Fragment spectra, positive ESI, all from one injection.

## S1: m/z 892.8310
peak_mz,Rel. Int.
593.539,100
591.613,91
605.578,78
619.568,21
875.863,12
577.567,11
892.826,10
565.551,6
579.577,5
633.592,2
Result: Tentative composition C56H110NO6+. Eluted at 29.1 min.

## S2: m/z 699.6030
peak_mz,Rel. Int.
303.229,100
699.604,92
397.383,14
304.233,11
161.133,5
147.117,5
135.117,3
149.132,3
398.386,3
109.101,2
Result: Likely SE 29:1/18:2, CCCCCC=CCC=CCCCCCCCC(=O)OC1CCC2(C)C(=CCC3C2CCC2(C)C(C(C)CCC(CC)C(C)C)CCC32)C1 or a close isomer (C47H80O2, [M+Na]+). Eluted at 29.2 min.
Peaks:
  m/z 699.604 C47H80NaO2+ precursor
  m/z 397.383 C29H49+
  m/z 303.229 C18H32NaO2+
  m/z 161.133 C12H17+
  m/z 147.117 C11H15+
Possible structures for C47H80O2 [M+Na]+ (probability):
  SE 29:1/18:2, CCCCCC=CCC=CCCCCCCCC(=O)OC1CCC2(C)C(=CCC3C2CCC2(C)C(C(C)CCC(CC)C(C)C)CCC32)C1, p=78%
  none of these, p=22%

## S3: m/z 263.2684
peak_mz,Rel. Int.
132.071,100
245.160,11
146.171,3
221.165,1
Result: Tentative composition C14H35N2O2+. This scan alone may not settle the call. Some main peaks are unassigned, so the spectrum may be mixed. Eluted at 29.0 min.

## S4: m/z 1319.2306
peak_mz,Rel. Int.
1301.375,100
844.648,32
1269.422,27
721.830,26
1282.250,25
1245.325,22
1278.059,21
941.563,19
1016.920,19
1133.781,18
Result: Tentative composition C90H160NO4+. This ion alone may not settle the call. Eluted at 29.4 min.

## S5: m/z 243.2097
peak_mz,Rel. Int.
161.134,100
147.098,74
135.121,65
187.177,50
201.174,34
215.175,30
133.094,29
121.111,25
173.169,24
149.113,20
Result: The ion is C18H27+. This scan alone may not settle the call. Some main peaks are unassigned, so the spectrum may be mixed. Eluted at 29.4 min.

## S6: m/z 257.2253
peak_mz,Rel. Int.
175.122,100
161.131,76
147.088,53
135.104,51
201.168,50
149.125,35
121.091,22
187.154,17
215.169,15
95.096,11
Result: The ion is C19H29+. This scan alone may not settle the call. Some main peaks are unassigned, so the spectrum may be mixed. Eluted at 29.4 min.

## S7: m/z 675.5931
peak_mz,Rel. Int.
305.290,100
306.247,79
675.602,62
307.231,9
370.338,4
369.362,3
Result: Tentative composition C45H78NaO2+. What was isolated is the M+2 isotope of that ion. Eluted at 29.5 min.

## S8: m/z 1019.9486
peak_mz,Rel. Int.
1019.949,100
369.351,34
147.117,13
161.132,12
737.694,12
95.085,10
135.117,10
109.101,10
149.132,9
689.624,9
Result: Likely formula C72H122O2 ([M+H]+, ion C72H123O2+). This scan alone may not settle the call. Eluted at 29.4 min.
Peaks:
  m/z 1019.949 C72H123O2+ precursor
  m/z 737.694 C54H89+
  m/z 689.624 C48H81O2+
  m/z 369.351 C27H45+
  m/z 161.132 C12H17+
  m/z 149.132 C11H17+
  m/z 147.117 C11H15+
  m/z 135.117 C10H15+
  m/z 109.101 C8H13+
  m/z 95.085 C7H11+
Possible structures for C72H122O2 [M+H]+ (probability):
  CC(C)CCCC(C)C1CCC2C3CC=C4CC(CCCCCCCCC=CCCCCCCCC(=O)OC5CCC6(C)C(=CCC7C6CCC6(C)C(C(C)CCCC(C)C)CCC76)C5)CCC4(C)C3CCC12C, p=25%
  none of these, p=75%

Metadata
Mass spectrometer: LTQ Velos ETD
Run type: pooled QC
Method: LC-MS/MS lipidomics positive mode
Dataset: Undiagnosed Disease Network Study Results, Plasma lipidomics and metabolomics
